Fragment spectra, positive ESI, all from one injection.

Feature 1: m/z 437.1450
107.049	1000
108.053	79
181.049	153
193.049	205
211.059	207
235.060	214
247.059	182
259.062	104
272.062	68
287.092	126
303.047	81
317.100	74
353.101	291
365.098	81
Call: Likely Nothofagin, O=C(CCc1ccc(O)cc1)c1c(O)cc(O)c(C2OC(CO)C(O)C(O)C2O)c1O or a close isomer (C21H24O10, [M+H]+). RT 235 s.
Peaks:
  107.049 = C7H7O+
  181.049 = C9H9O4+
  235.060 = C12H11O5+
  247.059 = C13H11O5+
  287.092 = C16H15O5+
Possible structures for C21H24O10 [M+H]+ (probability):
  0.45 Nothofagin, O=C(CCc1ccc(O)cc1)c1c(O)cc(O)c(C2OC(CO)C(O)C(O)C2O)c1O
  0.03 Phloridzin, O=C(CCc1ccc(O)cc1)c1c(O)cc(O)cc1OC1OC(CO)C(O)C(O)C1O
  0.52 something else

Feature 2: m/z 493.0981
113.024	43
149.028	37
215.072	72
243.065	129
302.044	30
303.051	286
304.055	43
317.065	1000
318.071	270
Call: Likely COc1cc(-c2oc3cc(O)cc(O)c3c(=O)c2OC2OC(C(=O)O)C(O)C(O)C2O)ccc1O or a close isomer (C22H20O13, [M+H]+). Class: Flavonoids. RT 247 s.
Peaks:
  113.024 = C5H5O3+
  243.065 = C14H11O4+
  303.051 = C15H11O7+
  317.065 = C16H13O7+

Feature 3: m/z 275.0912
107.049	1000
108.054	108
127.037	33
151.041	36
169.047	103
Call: Tentative composition C15H15O5+. Another ion of the same compound would help confirm this. RT 249 s.
Peaks:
  107.049 = C7H7O+

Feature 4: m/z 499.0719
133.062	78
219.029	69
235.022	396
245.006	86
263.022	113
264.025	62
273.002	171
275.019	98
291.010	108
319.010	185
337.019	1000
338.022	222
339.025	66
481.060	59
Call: Neutral losses: C6H10O5 to 337.019, C6H12O6 to 319.010. Formula candidates: C14H20N4O14P+, score 0.12. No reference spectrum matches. RT 253 s.

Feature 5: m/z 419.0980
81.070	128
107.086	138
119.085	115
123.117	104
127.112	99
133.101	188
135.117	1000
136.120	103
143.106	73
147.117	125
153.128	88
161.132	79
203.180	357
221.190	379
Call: Small ions: 161.132 C12H17+, 153.128 C10H17O+, 147.117 C11H15+, 135.117 C10H15+, 133.101 C10H13+, 127.112 C8H15O+, 123.117 C9H15+, 107.086 C8H11+, 81.070 C6H9+. Formula: undetermined. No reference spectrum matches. RT 263 s.

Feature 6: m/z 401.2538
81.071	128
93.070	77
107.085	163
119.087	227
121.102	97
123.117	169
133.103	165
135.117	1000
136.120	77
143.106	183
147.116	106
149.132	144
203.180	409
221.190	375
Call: C21H37O7+; most likely C21H36O7 as [M+H]+. No structure assigned. RT 264 s.
Peaks:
  93.070 = C7H9+
  107.085 = C8H11+
  121.102 = C9H13+
  123.117 = C9H15+
  135.117 = C10H15+
  143.106 = C8H15O2+
  149.132 = C11H17+
  203.180 = C15H23+
  221.190 = C15H25O+

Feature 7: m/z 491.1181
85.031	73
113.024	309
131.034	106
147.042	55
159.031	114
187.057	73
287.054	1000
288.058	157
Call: Tentatively kaempferol-O-acetylhexoside, CC(=O)OCC1OC(Oc2c(-c3ccc(O)cc3)oc3cc(O)cc(O)c3c2=O)C(O)C(O)C1O or a related isomer (C23H22O12, [M+H]+). RT 271 s.
Peaks:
  113.024 = C5H5O3+
  131.034 = C5H7O4+
  287.054 = C15H11O6+

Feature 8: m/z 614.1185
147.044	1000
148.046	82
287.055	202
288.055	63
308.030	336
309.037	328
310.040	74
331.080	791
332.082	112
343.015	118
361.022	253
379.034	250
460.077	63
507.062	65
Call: Formula candidates: C25H28NO15S+, score 0.21. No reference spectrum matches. RT 278 s.

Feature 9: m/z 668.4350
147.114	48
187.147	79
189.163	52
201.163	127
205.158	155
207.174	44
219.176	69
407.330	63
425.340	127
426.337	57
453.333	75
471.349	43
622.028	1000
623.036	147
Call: Tentative composition C36H62NO10+. Another ion of the same compound would help confirm this. Some main peaks are unassigned, so the spectrum may be mixed. RT 301 s.

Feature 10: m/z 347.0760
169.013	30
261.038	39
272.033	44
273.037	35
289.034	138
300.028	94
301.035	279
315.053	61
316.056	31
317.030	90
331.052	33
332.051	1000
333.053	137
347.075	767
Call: The ion is C17H15O8+. May be an in-source fragment. RT 304 s.

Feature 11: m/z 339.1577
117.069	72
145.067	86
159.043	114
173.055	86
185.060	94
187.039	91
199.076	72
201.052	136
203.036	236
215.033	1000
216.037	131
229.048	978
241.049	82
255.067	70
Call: Small ions: 117.069 C9H9+. Formula: undetermined. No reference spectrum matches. RT 430 s.

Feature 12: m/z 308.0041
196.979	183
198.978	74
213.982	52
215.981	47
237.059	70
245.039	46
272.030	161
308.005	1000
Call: Best structure, with high confidence: Quinoxyfen, Fc1ccc(Oc2ccnc3cc(Cl)cc(Cl)c23)cc1 (C15H8Cl2FNO, [M+H]+). RT 434 s.

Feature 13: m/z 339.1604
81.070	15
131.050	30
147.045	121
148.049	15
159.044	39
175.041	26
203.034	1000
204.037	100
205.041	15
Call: Likely Bergamottin, CC(C)=CCCC(C)=CCOc1c2ccoc2cc2oc(=O)ccc12 (C21H22O4, [M+H]+). RT 480 s.
Peaks:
  147.045 = C9H7O2+
  203.034 = C11H7O4+ (piece *Oc1c2ccoc2cc2oc(=O)ccc12)
Possible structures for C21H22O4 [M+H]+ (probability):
  0.72 Bergamottin, CC(C)=CCCC(C)=CCOc1c2ccoc2cc2oc(=O)ccc12
  0.28 something else

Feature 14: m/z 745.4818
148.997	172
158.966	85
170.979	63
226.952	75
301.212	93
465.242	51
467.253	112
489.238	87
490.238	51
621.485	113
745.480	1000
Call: C41H71NaO8P+; most likely C41H71O8P as [M+Na]+. No structure assigned. A better scan would help confirm this. RT 761 s.
Peaks:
  148.997 = C2H7NaO4P+
  465.242 = C25H38O6P+
  467.253 = C23H41NaO6P+
  489.238 = C25H39NaO6P+
  621.485 = C39H66NaO4+
  745.480 = precursor
Possible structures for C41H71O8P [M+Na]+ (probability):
  0.30 CCC=CCC=CCC=CCCCCCCCC(=O)OC(COC(=O)CCCCCCCC=CCC=CCCCCC)COP(=O)(O)OCC
  0.70 something else

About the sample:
Source given for the study: food metagenome
Instrument: maXis
Material: strawberry
Method: dilution 1x
Dataset: GFOP - subsets - Qemistree
Accession: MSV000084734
